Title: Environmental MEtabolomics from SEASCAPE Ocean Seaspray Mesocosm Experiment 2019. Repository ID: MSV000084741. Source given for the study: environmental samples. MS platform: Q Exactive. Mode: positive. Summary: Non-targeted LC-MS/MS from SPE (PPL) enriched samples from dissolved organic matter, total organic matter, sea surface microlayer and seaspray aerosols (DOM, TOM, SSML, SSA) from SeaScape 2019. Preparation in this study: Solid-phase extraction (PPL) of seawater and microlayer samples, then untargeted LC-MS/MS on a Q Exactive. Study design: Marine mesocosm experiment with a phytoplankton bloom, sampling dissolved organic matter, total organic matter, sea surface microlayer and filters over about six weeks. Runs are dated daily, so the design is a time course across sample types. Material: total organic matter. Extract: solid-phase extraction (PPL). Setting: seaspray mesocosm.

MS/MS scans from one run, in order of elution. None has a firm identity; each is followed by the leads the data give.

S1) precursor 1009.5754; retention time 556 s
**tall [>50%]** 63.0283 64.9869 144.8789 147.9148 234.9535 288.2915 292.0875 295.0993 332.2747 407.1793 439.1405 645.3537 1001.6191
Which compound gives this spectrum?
Best ion formula, uncertain: C44H90NaO23+. Another ion of the same compound would help confirm this.

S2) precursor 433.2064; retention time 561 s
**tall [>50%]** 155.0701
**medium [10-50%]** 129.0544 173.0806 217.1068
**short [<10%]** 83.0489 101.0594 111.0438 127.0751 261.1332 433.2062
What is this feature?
Fragments: 217.1068 C10H17O5+, 173.0806 C8H13O4+, 155.0701 C8H11O3+. Tentatively 1,4,7,14,17,20-hexaoxacyclohexacosane-8,13,21,26-tetrone, O=C1CCCCC(=O)OCCOCCOC(=O)CCCCC(=O)OCCOCCO1 or a related isomer (C20H32O10, [M+H]+). Class: Carboxylic acids and derivatives.
Possible structures for C20H32O10 [M+H]+ (probability): 0.39 1,4,7,14,17,20-hexaoxacyclohexacosane-8,13,21,26-tetrone, O=C1CCCCC(=O)OCCOCCOC(=O)CCCCC(=O)OCCOCCO1; 0.61 something else

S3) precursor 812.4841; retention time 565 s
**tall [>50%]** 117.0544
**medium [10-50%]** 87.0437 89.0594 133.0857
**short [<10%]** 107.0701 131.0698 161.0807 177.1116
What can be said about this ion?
Peaks explained: 133.0857 C6H13O3+, 117.0544 C5H9O3+, 89.0594 C4H9O2+. [M+NH4]+ of C35H70O19; best candidate, uncertain: COC(=O)COCCOCCOCCOCCOCCOCCOCCOCCOCCOCCOCCOCCOCCOCCOCCOCCO.
Possible structures for C35H70O19 [M+NH4]+ (probability): 0.64 COC(=O)COCCOCCOCCOCCOCCOCCOCCOCCOCCOCCOCCOCCOCCOCCOCCOCCO; 0.04 O=C(O)CCOCCOCCOCCOCCOCCOCCOCCOCCOCCOCCOCCOCCOCCOCCOCCOCCO; 0.32 something else

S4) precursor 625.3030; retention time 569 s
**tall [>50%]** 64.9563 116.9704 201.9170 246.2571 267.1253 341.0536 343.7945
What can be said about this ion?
Best ion formula, uncertain: C26H50NaO15+. Another ion of the same compound would help confirm this.

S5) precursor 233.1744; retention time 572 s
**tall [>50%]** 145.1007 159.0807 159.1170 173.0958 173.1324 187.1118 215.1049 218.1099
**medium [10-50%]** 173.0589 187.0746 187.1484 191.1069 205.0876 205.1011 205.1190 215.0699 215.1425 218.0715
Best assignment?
No formula scored well. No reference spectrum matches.

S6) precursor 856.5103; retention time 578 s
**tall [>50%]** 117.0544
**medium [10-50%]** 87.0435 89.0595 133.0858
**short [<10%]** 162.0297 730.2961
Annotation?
Fragments: 133.0858 C6H13O3+, 117.0544 C5H9O3+, 89.0595 C4H9O2+, 87.0435 C4H7O2+. [M+NH4]+ of C37H74O20; best candidate, uncertain: COC(=O)COCCOCCOCCOCCOCCOCCOCCOCCOCCOCCOCCOCCOCCOCCOCCOCCOCCO. Class: Carboxylic acids and derivatives.
Possible structures for C37H74O20 [M+NH4]+ (probability): 0.52 COC(=O)COCCOCCOCCOCCOCCOCCOCCOCCOCCOCCOCCOCCOCCOCCOCCOCCOCCO; 0.07 O=C(O)CCOCCOCCOCCOCCOCCOCCOCCOCCOCCOCCOCCOCCOCCOCCOCCOCCOCCO; 0.41 something else

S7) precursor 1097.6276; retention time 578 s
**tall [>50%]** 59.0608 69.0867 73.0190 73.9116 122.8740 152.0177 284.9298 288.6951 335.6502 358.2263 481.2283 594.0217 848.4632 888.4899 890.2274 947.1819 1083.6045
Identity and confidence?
Best ion formula, uncertain: C48H98NaO25+. Another ion of the same compound would help confirm this.

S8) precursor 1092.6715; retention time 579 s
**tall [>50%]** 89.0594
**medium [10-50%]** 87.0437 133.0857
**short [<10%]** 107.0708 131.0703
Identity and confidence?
Peaks explained: 133.0857 C6H13O3+, 131.0703 C6H11O3+, 107.0708 C4H11O3+, 89.0594 C4H9O2+, 87.0437 C4H7O2+. [M+NH4]+ of C48H98O25, probably OCCOCCOCCOCCOCCOCCOCCOCCOCCOCCOCCOCCOCCOCCOCCOCCOCCOCCOCCOCCOCCOCCOCCOCCO.
Possible structures for C48H98O25 [M+NH4]+ (probability): 0.70 OCCOCCOCCOCCOCCOCCOCCOCCOCCOCCOCCOCCOCCOCCOCCOCCOCCOCCOCCOCCOCCOCCOCCOCCO; 0.30 something else

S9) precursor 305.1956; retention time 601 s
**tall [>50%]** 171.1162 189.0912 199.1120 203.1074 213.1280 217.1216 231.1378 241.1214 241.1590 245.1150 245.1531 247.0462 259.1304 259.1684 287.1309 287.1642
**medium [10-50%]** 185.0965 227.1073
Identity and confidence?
Best ion formula, uncertain: C15H29O6+. This scan alone may not settle the call.

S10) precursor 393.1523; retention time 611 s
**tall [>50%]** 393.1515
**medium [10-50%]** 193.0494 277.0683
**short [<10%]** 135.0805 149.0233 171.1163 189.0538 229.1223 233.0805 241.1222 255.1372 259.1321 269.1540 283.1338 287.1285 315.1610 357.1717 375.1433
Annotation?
Ion C18H26NaO8+, likely [M+Na]+ of C18H26O8; structure open. This scan alone may not settle the call.

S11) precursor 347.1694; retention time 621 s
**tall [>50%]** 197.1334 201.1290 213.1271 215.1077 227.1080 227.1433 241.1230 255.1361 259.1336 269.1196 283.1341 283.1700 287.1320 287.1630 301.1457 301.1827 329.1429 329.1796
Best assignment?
Composition C16H27O8+; not identified further. This scan alone may not settle the call.

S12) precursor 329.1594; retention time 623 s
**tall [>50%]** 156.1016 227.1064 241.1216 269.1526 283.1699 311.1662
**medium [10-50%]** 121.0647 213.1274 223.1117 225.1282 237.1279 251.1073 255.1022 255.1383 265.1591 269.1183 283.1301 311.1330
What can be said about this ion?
Best ion formula, uncertain: C16H25O7+. This scan alone may not settle the call.

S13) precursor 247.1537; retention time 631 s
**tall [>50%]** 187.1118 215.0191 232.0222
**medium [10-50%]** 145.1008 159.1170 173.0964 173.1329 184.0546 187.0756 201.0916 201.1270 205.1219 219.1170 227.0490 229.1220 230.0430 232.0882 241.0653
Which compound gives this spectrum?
Composition C12H23O5+; not identified further. Another ion of the same compound would help confirm this.

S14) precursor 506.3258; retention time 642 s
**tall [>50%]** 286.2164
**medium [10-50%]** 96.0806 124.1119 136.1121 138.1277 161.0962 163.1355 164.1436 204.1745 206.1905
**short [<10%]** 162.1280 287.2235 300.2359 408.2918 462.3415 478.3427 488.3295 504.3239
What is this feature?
Candidate ion formulas, none certain: C32H44NO4+ (71% of fragment height). Under C32H44NO4+: main product ions: 286.2164 C19H28NO+, 206.1905 C14H24N+, 138.1277 C9H16N+, 124.1119 C8H14N+. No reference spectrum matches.

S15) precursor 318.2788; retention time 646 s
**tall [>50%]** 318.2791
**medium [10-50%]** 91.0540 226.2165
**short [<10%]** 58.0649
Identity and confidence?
Ion C21H36NO+, likely [M]+ of C21H36NO; structure open.
Possible structures for C21H36NO [M]+ (probability): 0.23 CC(=O)CCCCCCCCCC[N+](C)(C)Cc1ccccc1 (in silico); 0.77 something else

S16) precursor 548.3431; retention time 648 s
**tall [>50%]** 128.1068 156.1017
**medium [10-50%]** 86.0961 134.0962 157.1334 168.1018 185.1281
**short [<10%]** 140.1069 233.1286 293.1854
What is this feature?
Main product ions: 185.1281 C9H17N2O2+, 156.1017 C8H14NO2+, 128.1068 C7H14NO+, 86.0961 C5H12N+. Best ion formula, uncertain: C28H46N5O6+.

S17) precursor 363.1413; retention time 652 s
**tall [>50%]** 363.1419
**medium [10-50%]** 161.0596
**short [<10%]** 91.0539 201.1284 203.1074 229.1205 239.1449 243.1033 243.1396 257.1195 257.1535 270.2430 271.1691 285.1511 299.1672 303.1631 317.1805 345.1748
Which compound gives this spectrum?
Composition C17H24NaO7+; not identified further. Another ion of the same compound would help confirm this.

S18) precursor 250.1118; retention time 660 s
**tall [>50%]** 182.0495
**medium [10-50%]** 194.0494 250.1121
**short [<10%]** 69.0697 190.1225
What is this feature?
Neutral losses: C4H8 to 194.0494, C5H8 to 182.0495. Peaks explained: 194.0494 C7H8N5S+, 182.0495 C6H8N5S+, 69.0697 C5H9+. [M+H]+ of C11H15N5S, probably N-(3-methylbut-2-enyl)-2-methylsulfanyl-7H-purin-6-amine, CSc1nc(NCC=C(C)C)c2[nH]cnc2n1.
Possible structures for C11H15N5S [M+H]+ (probability): 0.75 N-(3-methylbut-2-enyl)-2-methylsulfanyl-7H-purin-6-amine, CSc1nc(NCC=C(C)C)c2[nH]cnc2n1; 0.25 something else

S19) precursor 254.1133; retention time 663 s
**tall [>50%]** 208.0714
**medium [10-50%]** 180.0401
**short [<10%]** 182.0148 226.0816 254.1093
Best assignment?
Neutral losses: C2H6O to 208.0714. Main product ions: 208.0714 C9H10N3O3+, 180.0401 C7H6N3O3+. Ion C11H16N3O4+, likely [M+H]+ of C11H15N3O4; structure open.
Possible structures for C11H15N3O4 [M+H]+ (probability): 0.06 diethyl 2-[(1H-pyrazol-5-ylamino)methylidene]propanedioate, CCOC(=O)C(=CNc1ccn[nH]1)C(=O)OCC; 0.05 diethyl 2,6-diaminopyridine-3,5-dicarboxylate, CCOC(=O)c1cc(C(=O)OCC)c(N)nc1N; 0.89 something else

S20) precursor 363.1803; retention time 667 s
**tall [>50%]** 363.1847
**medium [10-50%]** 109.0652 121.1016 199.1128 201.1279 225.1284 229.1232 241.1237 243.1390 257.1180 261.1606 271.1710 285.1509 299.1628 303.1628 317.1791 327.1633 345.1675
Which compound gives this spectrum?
Neutral losses: C6H10O5 to 201.1279. No formula scored well. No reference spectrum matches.

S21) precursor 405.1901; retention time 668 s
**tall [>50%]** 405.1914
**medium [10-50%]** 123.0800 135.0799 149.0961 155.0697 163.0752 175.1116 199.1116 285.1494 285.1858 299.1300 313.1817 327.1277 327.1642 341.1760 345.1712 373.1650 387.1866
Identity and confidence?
Peaks explained: 373.1650 C21H25O6+, 123.0800 C8H11O+. Composition C22H29O7+; not identified further.

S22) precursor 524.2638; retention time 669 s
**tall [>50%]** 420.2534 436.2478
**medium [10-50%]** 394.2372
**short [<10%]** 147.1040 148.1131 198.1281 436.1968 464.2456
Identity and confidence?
Fragment formulas: 436.2478 C27H34NO4+, 420.2534 C27H34NO3+. Best ion formula, uncertain: C30H38NO7+.

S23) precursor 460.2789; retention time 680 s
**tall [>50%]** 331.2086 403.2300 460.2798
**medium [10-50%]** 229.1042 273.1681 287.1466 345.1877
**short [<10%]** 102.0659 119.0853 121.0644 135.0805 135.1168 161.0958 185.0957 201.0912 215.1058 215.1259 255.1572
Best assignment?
By mass alone: 135.1168 C10H15+, 135.0805 C9H11O+, 121.0644 C8H9O+, 119.0853 C9H11+, 102.0659 C3H8N3O+. No formula scored well. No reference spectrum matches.

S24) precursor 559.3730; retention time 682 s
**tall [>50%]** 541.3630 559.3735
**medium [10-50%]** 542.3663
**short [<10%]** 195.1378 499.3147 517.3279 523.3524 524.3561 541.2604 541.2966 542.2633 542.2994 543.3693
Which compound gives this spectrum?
Neutral losses: H2O to 541.3630, 2 H2O to 523.3524. Main product ions: 541.3630 C32H49N2O5+, 523.3524 C32H47N2O4+. Best ion formula, uncertain: C32H51N2O6+.
Possible structures for C32H50N2O6 [M+H]+ (probability): 0.12 CC1CC(C)CC(C)C(O)C(C#N)=CC=CCC(C2CCCC2C(=O)N2CCOCC2)OC(=O)CC(O)C(C)C1; 0.04 CC1(C)CC(C(CC(=O)O)NC(=O)CON=C2C=C3CCC4C(CCC5(C)C4CCC5(C)O)C3(C)CC2)CCO1; 0.84 something else

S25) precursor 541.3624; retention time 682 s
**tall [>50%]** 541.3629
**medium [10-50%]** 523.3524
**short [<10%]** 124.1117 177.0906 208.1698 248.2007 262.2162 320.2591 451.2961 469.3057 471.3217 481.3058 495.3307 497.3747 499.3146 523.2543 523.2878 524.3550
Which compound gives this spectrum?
Neutral losses: H2O to 523.3524. Fragments: 523.3524 C32H47N2O4+, 471.3217 C28H43N2O4+, 469.3057 C28H41N2O4+. Ion C32H49N2O5+, likely [M+H]+ of C32H48N2O5; structure open.
